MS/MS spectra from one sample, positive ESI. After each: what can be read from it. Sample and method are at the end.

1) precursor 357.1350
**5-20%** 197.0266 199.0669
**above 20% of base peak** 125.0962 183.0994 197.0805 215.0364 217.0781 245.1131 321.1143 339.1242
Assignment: Reads as calcium adduct ion (CaC17H26O4Na+). Observed at 1.0 min.

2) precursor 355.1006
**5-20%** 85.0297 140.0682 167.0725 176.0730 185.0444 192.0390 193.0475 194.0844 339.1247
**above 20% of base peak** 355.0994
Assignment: Best ion formula, uncertain: C14H20NaO9+. Observed at 0.7 min.

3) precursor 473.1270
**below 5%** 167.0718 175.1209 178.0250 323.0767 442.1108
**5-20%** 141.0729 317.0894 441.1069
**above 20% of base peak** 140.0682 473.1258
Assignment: Ion formula C18H26NaO13+; adduct and structure open. This ion alone may not settle the call. Observed at 0.7 min.

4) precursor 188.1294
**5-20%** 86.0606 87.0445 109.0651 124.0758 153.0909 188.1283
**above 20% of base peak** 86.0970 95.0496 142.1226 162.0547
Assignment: C9H18NO3+; most likely C9H17NO3 as [M+H]+. No structure assigned. Observed at 0.5 min.
Assigned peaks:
  188.1283 = C9H18NO3+ (precursor)
  142.1226 = C8H16NO+ (loss of CH2O2)
  124.0758 = C7H10NO+ (loss of C2H8O2)
  109.0651 = C7H9O+ (loss of C2H9NO2)
  95.0496 = C6H7O+ (loss of C3H11NO2)
  87.0445 = C4H7O2+
  86.0970 = C5H12N+
  86.0606 = C4H8NO+

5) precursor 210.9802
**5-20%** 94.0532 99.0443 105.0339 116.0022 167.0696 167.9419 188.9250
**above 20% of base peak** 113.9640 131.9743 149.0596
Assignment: Unknown. Observed at 0.2 min.

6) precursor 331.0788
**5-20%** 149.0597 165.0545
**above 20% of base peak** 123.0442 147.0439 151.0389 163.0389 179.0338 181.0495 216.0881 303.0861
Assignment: Low-mass fragments fit 123.0442 C7H7O2+. Observed at 0.6 min.

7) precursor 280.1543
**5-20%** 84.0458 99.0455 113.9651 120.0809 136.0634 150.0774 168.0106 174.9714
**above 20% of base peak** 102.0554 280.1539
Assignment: Best ion formula, uncertain: C15H22NO4+. Observed at 0.6 min.

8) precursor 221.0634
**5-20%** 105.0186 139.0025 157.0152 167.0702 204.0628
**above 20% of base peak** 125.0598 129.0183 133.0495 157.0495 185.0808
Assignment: Unassigned. Observed at 1.0 min.

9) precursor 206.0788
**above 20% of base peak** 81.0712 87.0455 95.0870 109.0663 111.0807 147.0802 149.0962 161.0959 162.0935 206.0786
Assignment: Ion formula C9H13NNaO3+; adduct and structure open. This ion alone may not settle the call. Observed at 0.8 min.

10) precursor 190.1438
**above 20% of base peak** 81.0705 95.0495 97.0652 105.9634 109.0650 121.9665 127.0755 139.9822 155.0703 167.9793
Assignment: Best ion formula, uncertain: C9H20NO3+. Some main peaks are unassigned, so the spectrum may be mixed. Observed at 0.7 min.

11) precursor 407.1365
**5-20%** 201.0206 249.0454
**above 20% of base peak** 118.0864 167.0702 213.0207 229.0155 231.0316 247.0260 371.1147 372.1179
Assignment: Mass differences fit 2 H2O to 371.1147. Low-mass fragments fit 118.0864 C5H12NO2+. Ranked ion formulas (unconfirmed): C20H24ClN2O5+ (score 0.09, explains 84%). Observed at 0.8 min.

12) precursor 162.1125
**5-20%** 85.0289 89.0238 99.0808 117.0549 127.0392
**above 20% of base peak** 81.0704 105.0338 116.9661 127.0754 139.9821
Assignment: C7H16NO3+; most likely C7H12O3 as [M+NH4]+. No structure assigned. Some main peaks are unassigned, so the spectrum may be mixed. Observed at 0.7 min.

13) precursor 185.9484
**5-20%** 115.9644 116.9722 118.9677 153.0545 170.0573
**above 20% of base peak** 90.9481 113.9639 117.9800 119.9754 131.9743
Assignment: Reads as inorganic or metal-containing ion. Observed at 0.1 min.

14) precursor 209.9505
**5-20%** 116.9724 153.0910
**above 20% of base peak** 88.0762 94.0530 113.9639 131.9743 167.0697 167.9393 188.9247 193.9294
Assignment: Mass differences fit C2H2O to 167.9393. Observed at 0.2 min.

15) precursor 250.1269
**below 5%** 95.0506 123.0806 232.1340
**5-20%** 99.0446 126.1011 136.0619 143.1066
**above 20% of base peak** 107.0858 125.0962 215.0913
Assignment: Mass differences fit H2O + NH3 to 215.0913. Low-mass fragments fit 107.0858 C8H11+. Ranked ion formulas (unconfirmed): C10H20NO6+ (score 0.18, explains 70%). Observed at 0.7 min.

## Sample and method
Listed for the study as a whole: Homo sapiens, environmental samples
MS platform: Orbitrap (Q-Exactive)
Study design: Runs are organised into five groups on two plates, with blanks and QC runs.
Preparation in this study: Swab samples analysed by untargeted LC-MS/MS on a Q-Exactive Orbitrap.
Run details: material: swab
